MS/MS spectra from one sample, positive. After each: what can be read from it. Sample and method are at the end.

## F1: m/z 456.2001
105.0699[6] C8H9+
107.0479[7] C7H7O+
117.0688[5] C9H9+
121.0639[14] C8H9O+
133.0649[7] C9H9O+
155.0848[8] C12H11+
171.0805[3]
207.0799[11] C15H11O+
209.0963[4]
220.0893[3]
221.0980[4]
223.1131[7]
234.1007[6]
249.1261[100] C18H17O+
250.1303[20]
280.1695[86] C19H22NO+
281.1733[18]
456.1968[6] C25H30NO7+ (precursor)
Annotation: Likely formula C25H29NO7 ([M+H]+, ion C25H30NO7+). (p = 0.87). RT 3.6 min.

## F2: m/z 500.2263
137.0562[8] C6H10NaO2+
138.0660[3]
151.0773[3]
155.0874[3]
163.0785[4] C7H15O2S+
165.0907[3]
219.1192[9] C14H19S+
232.0890[3]
237.0950[4]
239.1102[4]
247.1104[25]
248.1130[7]
249.1246[3]
279.1364[48] C14H24NaO2S+
280.1440[8]
324.1944[100]
325.1977[20]
500.2293[11] C22H39NNaO8S+ (precursor)
Annotation: Best ion formula, uncertain: C22H39NNaO8S+. Another ion of the same compound would help confirm this. (p = 0.51). RT 3.6 min.

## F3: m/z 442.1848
115.0539[3]
153.0701[6] C12H9+
191.0850[17] C15H11+
192.0883[3]
203.0858[4]
205.1017[4]
215.0858[15] C17H11+
216.0927[59] C17H12+•
217.0966[11]
229.1015[9] C18H13+
230.1082[2]
231.1163[100] C18H15+
232.1201[15]
248.1435[18] C18H18N+
249.1422[3]
Annotation: Likely formula C24H27NO7 ([M+H]+, ion C24H28NO7+). Class: Organooxygen compounds. (p = 0.82). RT 3.6 min.
Structure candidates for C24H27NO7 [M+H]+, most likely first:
- NCCC=C1c2ccccc2CC(OC2OC(C(=O)O)C(O)C(O)C2O)c2ccccc21, p=0.45
- other, p=0.55

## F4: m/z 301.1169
199.1257[21]
210.0893[19] C14H12NO+ loss of C2H5NO3
211.0877[11]
212.0980[37]
213.1006[20] C13H13N2O+ loss of C3H4O3
226.0448[12]
226.0768[34]
227.0681[22] C14H11O3+ loss of C2H6N2O
227.1166[56] C14H15N2O+ loss of C2H2O3
228.1227[15]
229.0943[18]
240.0903[40] C14H12N2O2+•
241.0955[100] C14H13N2O2+ loss of C2H4O2
242.0989[25]
255.0756[14] C14H11N2O3+ loss of C2H6O
255.1099[74]
256.1118[16]
283.1083[17] C16H15N2O3+ loss of H2O
Annotation: Likely formula C16H16N2O4 ([M+H]+, ion C16H17N2O4+). (p = 0.88). RT 3.7 min.

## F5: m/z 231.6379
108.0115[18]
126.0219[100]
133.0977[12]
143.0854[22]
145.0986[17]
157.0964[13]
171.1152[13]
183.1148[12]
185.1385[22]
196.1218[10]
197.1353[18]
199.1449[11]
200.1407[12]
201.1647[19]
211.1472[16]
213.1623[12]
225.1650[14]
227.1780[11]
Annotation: Not annotated. RT 4.0 min.

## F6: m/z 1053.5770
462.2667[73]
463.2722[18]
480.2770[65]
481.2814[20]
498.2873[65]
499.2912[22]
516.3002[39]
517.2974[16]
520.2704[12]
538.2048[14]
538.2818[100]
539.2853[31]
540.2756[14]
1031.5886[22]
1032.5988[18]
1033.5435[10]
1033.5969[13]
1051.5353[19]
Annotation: Composition C52H90N2NaO14S2+; not identified further. Class: Steroids and steroid derivatives. (p = 1.00). RT 4.1 min.

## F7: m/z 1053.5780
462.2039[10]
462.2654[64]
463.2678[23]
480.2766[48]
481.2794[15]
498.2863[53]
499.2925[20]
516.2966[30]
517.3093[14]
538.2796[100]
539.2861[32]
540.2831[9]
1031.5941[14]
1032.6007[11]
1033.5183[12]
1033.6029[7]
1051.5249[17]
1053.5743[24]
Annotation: Composition C52H90N2NaO14S2+; not identified further. Class: Steroids and steroid derivatives. (p = 1.00). RT 4.2 min.

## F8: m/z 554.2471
98.1074[1]
219.1124[1] C12H15N2O2+
222.0816[1]
313.1165[1] C17H17N2O4+
322.1450[1] C20H20NO3+
462.2739[1]
484.1652[1]
500.2025[3] C25H30N3O8+ loss of C4H6
518.2264[5] C29H32N3O6+ loss of 2 H2O
519.2097[1] C29H31N2O7+ loss of H2O + NH3
522.2303[1]
536.1287[1]
536.2402[9] C29H34N3O7+ loss of H2O
537.2306[3]
537.2489[3] C29H35N3O7+•
538.2036[1]
538.2404[1]
554.2441[100] C29H36N3O8+ (precursor)
Annotation: Best ion formula, uncertain: C29H36N3O8+. A better scan would help confirm this. (p = 0.74). RT 4.2 min.

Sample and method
Source given for the study: animalia
Mass spectrometer: maXis
Preparation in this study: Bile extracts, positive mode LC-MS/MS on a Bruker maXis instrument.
Method: positive mode LC-MS/MS, maXis
Material: bile
Dataset: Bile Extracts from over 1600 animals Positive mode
Tags: Bile Acids, Animals, Bile Salts
Repository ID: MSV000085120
